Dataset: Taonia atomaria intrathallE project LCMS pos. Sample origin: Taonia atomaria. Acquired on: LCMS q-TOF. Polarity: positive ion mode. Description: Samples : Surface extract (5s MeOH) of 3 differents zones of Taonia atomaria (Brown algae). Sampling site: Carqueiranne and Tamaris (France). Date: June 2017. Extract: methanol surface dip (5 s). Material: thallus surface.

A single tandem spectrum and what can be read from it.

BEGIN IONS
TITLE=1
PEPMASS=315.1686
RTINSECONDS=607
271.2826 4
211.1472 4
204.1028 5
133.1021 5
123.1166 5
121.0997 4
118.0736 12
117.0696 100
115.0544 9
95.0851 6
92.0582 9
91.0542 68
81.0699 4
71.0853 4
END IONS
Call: Tentative composition C23H23O+. This scan alone may not settle the call.
Chance of each structure for C23H22O [M+H]+: 1,3,5-triphenylpentan-1-one, O=C(CC(CCc1ccccc1)c1ccccc1)c1ccccc1 (0.18); other (0.82)
Annotated peaks: 133.1021 C10H13+; 123.1166 C9H15+; 117.0696 C9H9+; 115.0544 C9H7+; 95.0851 C7H11+; 91.0542 C7H7+; 71.0853 C5H11+
